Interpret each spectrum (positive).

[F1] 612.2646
119.0490 15 C8H7O+
131.0493 23 C9H7O+
147.0441 41 C9H7O2+
151.0755 11 C9H11O2+
163.0754 9 C10H11O2+
167.0702 10 C9H11O3+
170.0576 89 C8H10O4+•
179.0706 100 C10H11O3+
211.0969 74 C11H15O4+
323.1283 11 C20H19O4+
Interpretation: Best ion formula, uncertain: C29H42NO13+. Estimated probability 0.88. Retention 5.5 min.

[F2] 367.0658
62.9176 4
69.0337 4
114.0582 4
120.9957 5
123.0076 43
137.1592 5
141.0184 29 C6H5O4+
169.0135 45 C7H5O5+
181.0500 100 C9H9O4+
283.1188 4
Interpretation: Best ion formula, uncertain: C16H15O10+. Estimated probability 0.55. Retention 5.5 min.

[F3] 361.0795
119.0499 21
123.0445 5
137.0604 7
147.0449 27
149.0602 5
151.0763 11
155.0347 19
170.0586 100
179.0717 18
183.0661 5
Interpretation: The ion is C18H14N2NaO5+. Another ion of the same compound would help confirm this. Retention 5.6 min.

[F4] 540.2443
119.0492 7 C8H7O+
147.0441 31 C9H7O2+
149.0600 7 C9H9O2+
151.0752 10 C9H11O2+
170.0576 72 C8H10O4+•
179.0704 100 C10H11O3+
211.0969 94 C11H15O4+
211.1192 5
414.4266 5
488.9337 6
Interpretation: Best ion formula, uncertain: C26H38NO11+. Estimated probability 0.80. Retention 5.7 min.

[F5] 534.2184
81.0334 5 C5H5O+
85.0282 74 C4H5O2+
97.0283 34 C5H5O2+
99.0439 31 C5H7O2+
103.0388 50 C4H7O3+
109.0283 19 C6H5O2+
127.0389 100 C6H7O3+
145.0496 23 C6H9O4+
163.0600 4
187.0603 4
Interpretation: Tentatively COc1cc(C=CCO)cc(OC)c1OC1OC(COC(=O)CC(C)(O)CC(=O)O)C(O)C(O)C1O or a related isomer (C23H32O13, [M+NH4]+). Estimated probability 0.50. Retention 5.7 min.
Structure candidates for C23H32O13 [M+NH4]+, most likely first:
COc1cc(C=CCO)cc(OC)c1OC1OC(COC(=O)CC(C)(O)CC(=O)O)C(O)C(O)C1O, p=21%
none of these, p=79%

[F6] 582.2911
119.0489 10 C8H7O+
147.0442 35 C9H7O2+
151.0754 11 C9H11O2+
165.0912 7 C10H13O2+
170.0578 67 C8H10O4+•
179.0707 100 C10H11O3+
193.0851 5 C11H13O3+
205.1225 10 C13H17O2+
211.0970 87 C11H15O4+
430.2505 4
Interpretation: Best ion formula, uncertain: C29H44NO11+. Estimated probability 0.69. Retention 5.8 min.

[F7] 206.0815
55.9344 12
59.0490 100 C3H7O+
68.0491 6 C4H6N+
72.9609 5
88.9382 5
90.9483 5
106.0651 13 C7H8N+
107.0490 7 C7H7O+
134.0600 19 C8H8NO+
162.0549 13 C9H8NO2+
Interpretation: Best ion formula, uncertain: C11H12NO3+. Estimated probability 0.54. Retention 5.8 min.

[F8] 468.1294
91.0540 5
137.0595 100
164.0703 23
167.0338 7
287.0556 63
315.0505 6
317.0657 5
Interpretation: Candidate ion formulas, none certain: C24H22NO9+ (96% of fragment height). If C24H22NO9+: assigned ions: 317.0657 C16H13O7+, 315.0505 C16H11O7+, 287.0556 C15H11O6+, 167.0338 C8H7O4+, 164.0703 C9H10NO2+, 137.0595 C8H9O2+, 91.0540 C7H7+. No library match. Retention 5.8 min.

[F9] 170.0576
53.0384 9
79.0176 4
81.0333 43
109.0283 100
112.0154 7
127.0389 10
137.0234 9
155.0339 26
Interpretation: Candidate ion formulas, none certain: C4H13NO4P+ (87% of fragment height). If C4H13NO4P+: main product ions: 112.0154 CH7NO3P+, 53.0384 C4H5+. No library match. Retention 5.9 min.

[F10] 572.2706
107.0491 12 C7H7O+
135.0805 11 C9H11O+
154.0625 24 C8H10O3+•
163.0755 74 C10H11O2+
181.0861 11 C10H13O3+
195.1016 100 C11H15O3+
203.1069 12 C13H15O2+
301.1075 13 C17H17O5+
302.1153 31 C17H18O5+•
343.1539 17
Interpretation: C27H42NO12+; most likely C27H38O12 as [M+NH4]+. No structure assigned. Estimated probability 0.72. Retention 6.0 min.

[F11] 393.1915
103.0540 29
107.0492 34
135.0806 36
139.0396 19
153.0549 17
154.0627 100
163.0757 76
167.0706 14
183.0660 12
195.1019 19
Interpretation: Fragments with one fitting formula: 167.0706 C9H11O3+, 153.0549 C8H9O3+, 135.0806 C9H11O+, 107.0492 C7H7O+, 103.0540 C8H7+. Formula: undetermined. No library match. Retention 6.0 min.

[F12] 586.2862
107.0493 12 C7H7O+
135.0807 12 C9H11O+
139.0391 11 C7H7O3+
154.0625 22 C8H10O3+•
163.0755 78 C10H11O2+
167.0707 8 C9H11O3+
195.1016 100 C11H15O3+
197.0807 7 C10H13O4+
203.1065 14 C13H15O2+
316.1303 16 C18H20O5+•
Interpretation: C28H44NO12+; most likely C28H40O12 as [M+NH4]+. No structure assigned. Estimated probability 0.81. Retention 6.1 min.

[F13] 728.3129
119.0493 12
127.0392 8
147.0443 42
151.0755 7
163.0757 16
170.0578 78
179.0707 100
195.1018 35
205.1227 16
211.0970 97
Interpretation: Fragments with one fitting formula: 151.0755 C9H11O2+, 127.0392 C6H7O3+. Formula: undetermined. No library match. Retention 6.2 min.

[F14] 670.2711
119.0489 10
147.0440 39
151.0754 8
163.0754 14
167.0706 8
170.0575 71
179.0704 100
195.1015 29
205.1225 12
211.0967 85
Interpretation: Candidate ion formulas, none certain: C31H44NO15+ (91% of fragment height). If right, neutral C31H40O15, [M+NH4]+. If C31H44NO15+: fragments: 211.0967 C11H15O4+, 205.1225 C13H17O2+, 195.1015 C11H15O3+, 179.0704 C10H11O3+, 167.0706 C9H11O3+, 163.0754 C10H11O2+, 151.0754 C9H11O2+, 147.0440 C9H7O2+, 119.0489 C8H7O+. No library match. Retention 6.2 min.

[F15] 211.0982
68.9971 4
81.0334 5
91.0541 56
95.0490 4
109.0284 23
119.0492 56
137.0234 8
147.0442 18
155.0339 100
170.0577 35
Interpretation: Fragments with one fitting formula: 155.0339 C7H7O4+, 109.0284 C6H5O2+, 91.0541 C7H7+. Formula: undetermined. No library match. Retention 6.2 min.

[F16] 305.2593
69.0696 10 C5H9+
70.0649 12 C4H8N+
94.0649 9 C6H8N+
119.0851 7 C9H11+
122.0963 13 C8H12N+
136.1120 26 C9H14N+
147.1168 9 C11H15+
164.1434 7 C11H18N+
189.1640 6 C14H21+
246.2220 100 C17H28N+
Interpretation: C19H33N2O+; most likely C19H32N2O as [M+H]+. No structure assigned. Estimated probability 0.71. Retention 6.2 min.

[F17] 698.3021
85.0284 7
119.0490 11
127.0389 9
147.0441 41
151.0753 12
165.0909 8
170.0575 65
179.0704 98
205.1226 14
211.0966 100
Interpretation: Candidate ion formulas, none certain: C33H48NO15+ (95% of fragment height). If right, neutral C33H44O15, [M+NH4]+. If C33H48NO15+: peaks explained: 211.0966 C11H15O4+, 205.1226 C13H17O2+, 179.0704 C10H11O3+, 165.0909 C10H13O2+, 151.0753 C9H11O2+, 147.0441 C9H7O2+, 127.0389 C6H7O3+, 119.0490 C8H7O+, 85.0284 C4H5O2+. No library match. Retention 6.2 min.

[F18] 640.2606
85.0285 9 C4H5O2+
119.0489 10 C8H7O+
127.0390 9 C6H7O3+
147.0441 39 C9H7O2+
151.0749 15 C9H11O2+
165.0920 5
170.0577 66 C8H10O4+•
179.0706 100 C10H11O3+
205.1225 17 C13H17O2+
211.0969 91 C11H15O4+
Interpretation: Best ion formula, uncertain: C30H42NO14+. Estimated probability 0.79. Retention 6.3 min.

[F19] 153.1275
55.0544 33 C4H7+
70.9420 91
73.0651 13 C4H9O+
79.0545 53 C6H7+
81.0702 100 C6H9+
88.9527 39
91.0545 21 C7H7+
93.0701 24 C7H9+
95.0493 13 C6H7O+
107.0859 19 C8H11+
Interpretation: C10H17O+; most likely C10H16O as [M+H]+. No structure assigned. Estimated probability 0.75. Retention 6.3 min.
Structure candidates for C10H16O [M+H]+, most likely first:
Perillyl alcohol, C=C(C)C1CC=C(CO)CC1, p=8%
Pinocarveol, C=C1C(O)CC2CC1C2(C)C, p=6%
none of these, p=86%

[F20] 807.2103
207.0654 4 C11H11O4+
305.0431 4
319.0792 16 C14H16NaO7+
335.0517 17 C17H12NaO6+
349.0894 28 C15H18NaO8+
365.0631 56 C18H14NaO7+
481.1118 8 C25H21O10+
625.1326 4
643.1429 24 C32H28NaO13+
661.1527 100 C32H30NaO14+
Interpretation: Best ion formula, uncertain: C38H40NaO18+. Estimated probability 0.70. Retention 6.4 min.

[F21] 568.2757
75.0438 11 C3H7O2+
119.0489 8 C8H7O+
147.0441 31 C9H7O2+
151.0751 8 C9H11O2+
163.0754 16 C10H11O2+
170.0576 67 C8H10O4+•
179.0707 100 C10H11O3+
195.1019 27 C11H15O3+
205.1231 17 C13H17O2+
211.0970 67 C11H15O4+
Interpretation: Best ion formula, uncertain: C28H42NO11+. Estimated probability 0.70. Retention 6.5 min.

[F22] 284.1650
57.9283 6
69.0696 8 C5H9+
70.0649 13 C4H8N+
72.9370 6
80.0495 6 C5H6N+
93.0697 9 C7H9+
113.9632 20
148.0392 100 C8H6NO2+
162.0546 11 C9H8NO2+
275.0680 6
Interpretation: Best ion formula, uncertain: C18H22NO2+. Estimated probability 0.53. Retention 6.6 min.

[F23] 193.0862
58.0654 43
70.9423 5
82.9337 12
107.0497 34 C7H7O+
118.9553 6
130.9822 4
135.0449 100 C8H7O2+
142.9796 5
Interpretation: The ion is C11H13O3+. A better scan would help confirm this. Estimated probability 0.98. Retention 6.7 min.

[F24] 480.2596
79.1027 4
80.9268 4
167.0707 10 C9H11O3+
183.0653 100 C9H11O4+
197.0811 13 C10H13O4+
209.1187 4
292.7220 5
Interpretation: Best ion formula, uncertain: C25H38NO8+. Estimated probability 0.69. Retention 6.8 min.
Structure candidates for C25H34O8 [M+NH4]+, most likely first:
Norverrucosidinol acetate, COc1cc(=O)oc(C(C)(O)C(OC(C)=O)C(C)=CC(C)=CC2(C)OC(C)C3(C)OC23)c1C, p=12%
none of these, p=88%

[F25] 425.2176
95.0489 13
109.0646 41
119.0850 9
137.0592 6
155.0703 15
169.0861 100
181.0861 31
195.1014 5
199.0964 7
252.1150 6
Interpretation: Fragments with one fitting formula: 169.0861 C9H13O3+, 155.0703 C8H11O3+, 119.0850 C9H11+, 109.0646 C7H9O+, 95.0489 C6H7O+. Formula: undetermined. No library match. Retention 6.8 min.

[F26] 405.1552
168.0784 11 C9H12O3+•
169.0863 18 C9H13O3+
170.0574 16 C8H10O4+•
178.0993 15 C11H14O2+•
181.0861 35 C10H13O3+
193.0856 14 C11H13O3+
194.0942 21 C11H14O3+•
197.0447 20 C9H9O5+
208.1099 16 C12H16O3+•
209.1176 100 C12H17O3+
Interpretation: Best ion formula, uncertain: C21H25O8+. Estimated probability 0.79. Retention 7.1 min.

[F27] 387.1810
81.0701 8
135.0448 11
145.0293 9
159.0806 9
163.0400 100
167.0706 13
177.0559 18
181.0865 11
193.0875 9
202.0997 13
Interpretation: Best ion formula, uncertain: C22H27O6+. Another ion of the same compound would help confirm this. Retention 7.1 min.

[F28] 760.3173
119.0494 4
147.0444 10 C9H7O2+
170.0578 10 C8H10O4+•
175.0394 22 C10H7O3+
179.0707 13 C10H11O3+
207.0656 100 C11H11O4+
211.0968 11 C11H15O4+
351.1072 8 C17H19O8+
Interpretation: Best ion formula, uncertain: C38H50NO15+. Another ion of the same compound would help confirm this. Estimated probability 0.72. Retention 7.1 min.

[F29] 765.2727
192.0396 13 C8H9NaO4+•
233.0779 9 C11H14NaO4+
290.1875 7
391.1000 11 C17H20NaO9+
397.1630 100
465.5138 7
555.1847 92
555.2757 8
765.2739 82 C38H46NaO15+ (precursor)
Interpretation: C38H46NaO15+; most likely C38H46O15 as [M+Na]+. No structure assigned. Estimated probability 0.74. Retention 7.1 min.

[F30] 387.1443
125.9702 5
135.0440 11 C8H7O2+
145.0285 9 C9H5O2+
163.0390 100 C9H7O3+
167.0707 12 C9H11O3+
181.0865 10 C10H13O3+
193.0852 6 C11H13O3+
201.0911 7 C13H13O2+
252.0806 5
Interpretation: Best ion formula, uncertain: C21H23O7+. Estimated probability 0.73. Retention 7.2 min.

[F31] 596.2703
179.0705 22 C10H11O3+
211.0969 81 C11H15O4+
255.1017 13 C16H15O3+
265.1235 18
283.0975 60
284.1050 21 C17H16O4+•
293.1177 20 C19H17O3+
315.1231 100 C18H19O5+
325.1440 50 C20H21O4+
357.1700 32 C21H25O5+
Interpretation: Best ion formula, uncertain: C29H42NO12+. Estimated probability 0.83. Retention 7.3 min.

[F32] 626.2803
179.0704 24 C10H11O3+
193.0859 15 C11H13O3+
195.1015 14 C11H15O3+
211.0966 100 C11H15O4+
281.0810 13 C17H13O4+
313.1070 58 C18H17O5+
323.1275 14 C20H19O4+
345.1328 59 C19H21O6+
355.1536 27 C21H23O5+
387.1801 24 C22H27O6+
Interpretation: Best ion formula, uncertain: C30H44NO13+. Estimated probability 0.57. Retention 7.3 min.

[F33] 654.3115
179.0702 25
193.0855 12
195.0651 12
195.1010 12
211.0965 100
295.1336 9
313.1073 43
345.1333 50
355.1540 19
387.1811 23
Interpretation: Candidate ion formulas, none certain: C32H48NO13+ (93% of fragment height). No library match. Retention 7.3 min.

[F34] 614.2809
163.0763 19
195.1027 19
241.0877 14 C18H11N+•
269.0829 13 C19H11NO+•
273.1143 12 C19H15NO+•
284.1064 24 C20H14NO+
301.1096 41 C20H15NO2+•
302.1173 100 C20H16NO2+
325.1458 14 C23H19NO+•
343.1561 31
Interpretation: Best ion formula, uncertain: C29H44NO13+. Estimated probability 0.59. Retention 7.3 min.

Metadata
Source: Piper
Instrument: Orbitrap ID-X
Preparation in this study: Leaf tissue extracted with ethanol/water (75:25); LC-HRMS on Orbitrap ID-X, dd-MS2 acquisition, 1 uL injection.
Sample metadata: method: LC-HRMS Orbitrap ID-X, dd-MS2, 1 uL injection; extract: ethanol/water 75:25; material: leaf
Project: Piper Plants LC-HRMS Screening
